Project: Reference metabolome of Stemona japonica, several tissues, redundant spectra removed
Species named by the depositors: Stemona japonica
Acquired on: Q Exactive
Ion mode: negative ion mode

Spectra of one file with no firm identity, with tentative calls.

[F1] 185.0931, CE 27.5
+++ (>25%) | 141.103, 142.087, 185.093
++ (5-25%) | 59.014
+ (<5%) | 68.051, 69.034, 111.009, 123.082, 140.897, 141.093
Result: [M-H]- of C8H14N2O3; best candidate, uncertain: 4-(5-methyl-2-oxoimidazolidin-4-yl)butanoic acid, CC1NC(=O)NC1CCCC(=O)O.
Assigned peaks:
59.014 C2H3O2-
68.051 C4H6N-
69.034 C4H5O-
111.009 C5H3O3- (C3H10N2 lost)
141.103 C7H13N2O- (CO2 lost)
142.087 C7H12NO2- (HNCO lost)
185.093 C8H13N2O3- (precursor)
Candidates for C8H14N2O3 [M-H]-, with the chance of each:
4-(5-methyl-2-oxoimidazolidin-4-yl)butanoic acid, CC1NC(=O)NC1CCCC(=O)O (0.60)
none of these (0.40)

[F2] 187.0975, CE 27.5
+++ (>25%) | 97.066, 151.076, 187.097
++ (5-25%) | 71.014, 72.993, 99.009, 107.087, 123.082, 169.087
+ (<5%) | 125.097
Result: Tentatively the lipid FA 9:1;O2 (C9H16O4, [M-H]-).
Assigned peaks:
71.014 C3H3O2-
72.993 C2HO3-
97.066 C6H9O- (C3H6O3 lost)
99.009 C4H3O3- (C5H12O lost)
107.087 C8H11- (CH4O4 lost)
123.082 C8H11O- (CH2O2 + H2O lost)
125.097 C8H13O- (CH2O3 lost)
151.076 C9H11O2- (2 H2O lost)
169.087 C9H13O3- (H2O lost)
187.097 C9H15O4- (precursor)

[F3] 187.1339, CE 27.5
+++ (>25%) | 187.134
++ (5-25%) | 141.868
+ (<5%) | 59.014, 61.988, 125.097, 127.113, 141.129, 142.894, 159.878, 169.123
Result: Composition C10H19O3-; not identified further.

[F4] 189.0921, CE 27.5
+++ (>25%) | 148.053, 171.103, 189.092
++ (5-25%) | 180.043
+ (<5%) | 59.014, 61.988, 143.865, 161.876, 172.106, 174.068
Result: C12H13O2-; most likely C12H14O2 as [M-H]-. No structure assigned.

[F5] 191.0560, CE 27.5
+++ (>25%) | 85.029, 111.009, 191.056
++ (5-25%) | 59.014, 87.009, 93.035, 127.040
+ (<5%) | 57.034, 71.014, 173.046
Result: [M-H]- of C7H12O6, probably Quinic acid, O=C(O)C1(O)CC(O)C(O)C(O)C1. Class: Organooxygen compounds.
Assigned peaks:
57.034 C3H5O-
59.014 C2H3O2- acetate or sugar cross-ring ion
71.014 C3H3O2-
85.029 C4H5O2-
87.009 C3H3O3-
93.035 C6H5O- (CH6O5 lost)
111.009 C5H3O3- (C2H8O3 lost)
127.040 C6H7O3- (CH2O2 + H2O lost)
173.046 C7H9O5- (H2O lost)
191.056 C7H11O6- (precursor)
Candidates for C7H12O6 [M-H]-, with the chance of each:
Quinic acid, O=C(O)C1(O)CC(O)C(O)C(O)C1 (0.82)
none of these (0.18)

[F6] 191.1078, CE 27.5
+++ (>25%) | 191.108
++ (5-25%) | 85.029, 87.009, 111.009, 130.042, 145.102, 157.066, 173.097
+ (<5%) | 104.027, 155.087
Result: Composition C12H15O2-; not identified further.
Assigned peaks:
85.029 C4H5O2-
104.027 C7H4O-•
130.042 C9H6O-•
145.102 C11H13- (CH2O2 lost)
155.087 C12H11- (2 H2O lost)
157.066 C11H9O- (CH6O lost)
173.097 C12H13O- (H2O lost)
191.108 C12H15O2- (precursor)

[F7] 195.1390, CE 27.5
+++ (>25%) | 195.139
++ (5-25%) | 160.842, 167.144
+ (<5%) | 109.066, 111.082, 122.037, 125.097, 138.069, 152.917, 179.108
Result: Composition C12H19O2-; not identified further.
Assigned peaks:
109.066 C7H9O- (C5H10O lost)
111.082 C7H11O- (C5H8O lost)
125.097 C8H13O- (C4H6O lost)
138.069 C8H10O2-•
167.144 C11H19O- (CO lost)
179.108 C11H15O2- (CH4 lost)
195.139 C12H19O2- (precursor)

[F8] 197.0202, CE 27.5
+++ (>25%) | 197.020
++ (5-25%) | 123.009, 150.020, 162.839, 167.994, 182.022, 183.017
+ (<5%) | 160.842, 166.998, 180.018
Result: C7H5N2O5-; most likely C7H6N2O5 as [M-H]-. No structure assigned.

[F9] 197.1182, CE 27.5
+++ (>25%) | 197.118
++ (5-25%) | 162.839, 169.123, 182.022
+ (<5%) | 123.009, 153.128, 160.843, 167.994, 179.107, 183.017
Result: Composition C11H17O3-; not identified further.

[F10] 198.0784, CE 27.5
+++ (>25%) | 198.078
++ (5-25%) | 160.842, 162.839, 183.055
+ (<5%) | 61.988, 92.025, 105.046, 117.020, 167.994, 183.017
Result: C10H8N5-; most likely C10H9N5 as [M-H]-. No structure assigned.

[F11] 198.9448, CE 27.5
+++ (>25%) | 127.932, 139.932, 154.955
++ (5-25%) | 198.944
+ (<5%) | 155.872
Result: Reads as inorganic or metal-containing ion.

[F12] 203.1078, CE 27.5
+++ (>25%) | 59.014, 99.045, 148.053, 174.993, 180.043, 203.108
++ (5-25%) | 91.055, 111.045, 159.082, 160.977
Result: Likely 1-[4-hydroxy-3-(3-methylbut-2-enyl)phenyl]ethanone, CC(=O)c1ccc(O)c(CC=C(C)C)c1 or a close isomer (C13H16O2, [M-H]-).
Assigned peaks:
59.014 C2H3O2-
91.055 C7H7-
99.045 C5H7O2-
111.045 C6H7O2- (C7H8 lost)
148.053 C9H8O2-•
159.082 C11H11O- (C2H4O lost)
203.108 C13H15O2- (precursor)
Candidates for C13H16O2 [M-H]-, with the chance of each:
1-[4-hydroxy-3-(3-methylbut-2-enyl)phenyl]ethanone, CC(=O)c1ccc(O)c(CC=C(C)C)c1 (0.40)
1-[2-hydroxy-3-(3-methylbut-2-enyl)phenyl]ethanone, CC(=O)c1cccc(CC=C(C)C)c1O (0.04)
1-[2-hydroxy-5-(3-methylbut-2-enyl)phenyl]ethanone, CC(=O)c1cc(CC=C(C)C)ccc1O (0.03)
none of these (0.53)

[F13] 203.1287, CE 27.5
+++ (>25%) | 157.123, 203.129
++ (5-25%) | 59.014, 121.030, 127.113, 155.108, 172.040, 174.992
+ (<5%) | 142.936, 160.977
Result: Losses from the precursor: CH2O2 to 157.123. Formula candidates: C10H19O4- 0.96. Assuming C10H19O4-: main product ions: 157.123 C9H17O2-, 155.108 C9H15O2-, 127.113 C8H15O-, 59.014 C2H3O2-.

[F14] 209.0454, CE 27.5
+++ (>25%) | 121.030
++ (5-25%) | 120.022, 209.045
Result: [M-H]- of C10H10O5; best candidate, uncertain: 4-[(2-hydroxyethoxy)carbonyl]benzoic acid, O=C(O)c1ccc(C(=O)OCCO)cc1. Class: Benzene and substituted derivatives.
Assigned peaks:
120.022 C7H4O2-•
121.030 C7H5O2- (C3H4O3 lost)
209.045 C10H9O5- (precursor)
Candidates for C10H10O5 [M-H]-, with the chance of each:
4-[(2-hydroxyethoxy)carbonyl]benzoic acid, O=C(O)c1ccc(C(=O)OCCO)cc1 (0.51)
none of these (0.49)

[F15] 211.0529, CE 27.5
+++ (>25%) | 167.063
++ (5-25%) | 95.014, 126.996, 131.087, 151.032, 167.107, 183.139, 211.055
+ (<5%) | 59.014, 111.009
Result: Tentative composition C11H12ClO2-.
Assigned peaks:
59.014 C2H3O2-
95.014 C5H3O2-
126.996 C6H4ClO- (C5H8O lost)
131.087 C10H11- (CHClO2 lost)
151.032 C9H8Cl- (C2H4O2 lost)
167.063 C10H12Cl- (CO2 lost)
211.055 C11H12ClO2- (precursor)
Candidates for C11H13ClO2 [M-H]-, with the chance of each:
2-(4-chlorophenyl)-3-methylbutyric acid, CC(C)C(C(=O)O)c1ccc(Cl)cc1 (0.46)
none of these (0.54)

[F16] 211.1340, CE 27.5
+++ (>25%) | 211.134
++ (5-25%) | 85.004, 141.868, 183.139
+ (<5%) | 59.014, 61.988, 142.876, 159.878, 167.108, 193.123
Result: Composition C12H19O3-; not identified further.

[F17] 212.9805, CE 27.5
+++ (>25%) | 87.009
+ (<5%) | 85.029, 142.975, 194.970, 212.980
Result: Tentative composition C4H6O8P-.
Assigned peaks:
87.009 C3H3O3-
212.980 C4H6O8P- (precursor)
Candidates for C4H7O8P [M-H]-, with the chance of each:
2-hydroxy-2-phosphonobutanedioic acid, O=C(O)CC(O)(C(=O)O)P(=O)(O)O (0.15)
none of these (0.85)

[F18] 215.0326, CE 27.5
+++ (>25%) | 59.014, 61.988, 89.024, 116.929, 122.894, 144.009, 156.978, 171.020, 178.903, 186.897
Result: Tentative composition C5H12O7P-. This spectrum alone may not be enough to confirm it.

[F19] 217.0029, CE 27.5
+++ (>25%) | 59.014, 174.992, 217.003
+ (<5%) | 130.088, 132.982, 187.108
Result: Losses from the precursor: C2H2O to 174.992. Small ions: 59.014 C2H3O2-.

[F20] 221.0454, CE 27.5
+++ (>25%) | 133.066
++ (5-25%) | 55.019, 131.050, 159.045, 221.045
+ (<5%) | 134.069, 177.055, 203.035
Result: [M-H]- of C11H10O5, probably 2-Succinylbenzoate, O=C(O)CCC(=O)c1ccccc1C(=O)O. Class: Organooxygen compounds.
Assigned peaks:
55.019 C3H3O-
131.050 C9H7O- (C2H2O4 lost)
133.066 C9H9O- (C2O4 lost)
159.045 C10H7O2- (CH2O3 lost)
177.055 C10H9O3- (CO2 lost)
221.045 C11H9O5- (precursor)
Candidates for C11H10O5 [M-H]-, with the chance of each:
2-Succinylbenzoate, O=C(O)CCC(=O)c1ccccc1C(=O)O (0.74)
none of these (0.26)

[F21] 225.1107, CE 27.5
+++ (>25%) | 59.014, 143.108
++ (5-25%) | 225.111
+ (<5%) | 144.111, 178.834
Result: Small ions: 143.108 C8H15O2-, 59.014 C2H3O2-.

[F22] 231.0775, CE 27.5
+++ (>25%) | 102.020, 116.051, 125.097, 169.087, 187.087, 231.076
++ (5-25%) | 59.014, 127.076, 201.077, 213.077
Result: C12H11N2O3-; most likely C12H12N2O3 as [M-H]-. No structure assigned.
Assigned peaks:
59.014 C2H3O2-
102.020 C3H4NO3-
116.051 C8H6N-
187.087 C11H11N2O- (CO2 lost)
231.076 C12H11N2O3- (precursor)
Candidates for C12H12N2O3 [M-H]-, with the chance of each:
O=CNC(Cc1c[nH]c2ccccc12)C(=O)O (0.10)
3-amino-4-(1H-indol-3-yl)-2-oxobutanoic acid, NC(Cc1c[nH]c2ccccc12)C(=O)C(=O)O (0.05)
Cc1ccc(C2C=C(C(=O)O)NC(=O)N2)cc1 (0.03)
formyl (2S)-2-amino-3-(1H-indol-3-yl)propanoate, NC(Cc1c[nH]c2ccccc12)C(=O)OC=O (0.03)
none of these (0.79)

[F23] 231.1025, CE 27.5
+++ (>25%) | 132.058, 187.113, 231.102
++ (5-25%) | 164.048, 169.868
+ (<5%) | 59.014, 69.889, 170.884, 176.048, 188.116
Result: [M-H]- of C14H16O3; a weak lead is 3-[4-hydroxy-3-(3-methylbut-2-enyl)phenyl]prop-2-enoic acid, CC(C)=CCc1cc(C=CC(=O)O)ccc1O or something close to it.
Assigned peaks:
132.058 C9H8O-•
164.048 C9H8O3-•
187.113 C13H15O- (CO2 lost)
231.102 C14H15O3- (precursor)
Candidates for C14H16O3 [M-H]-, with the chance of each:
3-[4-hydroxy-3-(3-methylbut-2-enyl)phenyl]prop-2-enoic acid, CC(C)=CCc1cc(C=CC(=O)O)ccc1O (0.41)
2-hydroxy-3-[3-(3-methylbut-2-enyl)phenyl]prop-2-enoic acid, CC(C)=CCc1cccc(C=C(O)C(=O)O)c1 (0.08)
none of these (0.51)

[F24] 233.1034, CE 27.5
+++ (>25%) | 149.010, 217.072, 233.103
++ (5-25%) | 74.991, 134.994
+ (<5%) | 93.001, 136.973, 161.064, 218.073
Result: Formula candidates: C11H21OS2- 0.24.

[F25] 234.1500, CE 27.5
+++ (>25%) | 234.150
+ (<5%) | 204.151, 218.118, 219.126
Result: C14H20NO2-; most likely C14H21NO2 as [M-H]-. No structure assigned.

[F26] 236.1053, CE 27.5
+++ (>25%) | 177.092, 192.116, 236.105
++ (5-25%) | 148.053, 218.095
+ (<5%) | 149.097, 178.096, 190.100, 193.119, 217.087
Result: Losses from the precursor: H2O to 218.095, CO2 to 192.116. Formula candidates: C9H19NO4P- 0.10.

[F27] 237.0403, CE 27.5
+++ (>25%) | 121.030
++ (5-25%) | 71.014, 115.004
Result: [M-H]- of C11H10O6; best candidate, uncertain: 2-(benzoyloxy)butanedioic acid, O=C(O)CC(OC(=O)c1ccccc1)C(=O)O. Class: Benzene and substituted derivatives.
Assigned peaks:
71.014 C3H3O2-
115.004 C4H3O4-
121.030 C7H5O2-
Candidates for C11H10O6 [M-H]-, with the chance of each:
2-(benzoyloxy)butanedioic acid, O=C(O)CC(OC(=O)c1ccccc1)C(=O)O (0.70)
none of these (0.30)

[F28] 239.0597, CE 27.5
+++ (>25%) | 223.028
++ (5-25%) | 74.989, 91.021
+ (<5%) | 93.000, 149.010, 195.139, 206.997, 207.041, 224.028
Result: Formula candidates: C8H15O6S- 0.19.

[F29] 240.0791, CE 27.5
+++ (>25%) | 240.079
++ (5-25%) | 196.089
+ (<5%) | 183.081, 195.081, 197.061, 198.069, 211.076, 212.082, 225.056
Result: Losses from the precursor: C2H2O to 198.069, CO2 to 196.089. Formula candidates: C12H15ClNO2- 0.26.

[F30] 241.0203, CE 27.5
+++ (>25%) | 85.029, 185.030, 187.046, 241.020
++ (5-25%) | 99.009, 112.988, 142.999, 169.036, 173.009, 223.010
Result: Tentative composition C6H9O10-.
Assigned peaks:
85.029 C4H5O2-
99.009 C4H3O3-
112.988 C4HO4-
142.999 C5H3O5- (CH6O5 lost)
169.036 C4H9O7- (C2O3 lost)
185.030 C4H9O8- (C2O2 lost)
223.010 C6H7O9- (H2O lost)
241.020 C6H9O10- (precursor)
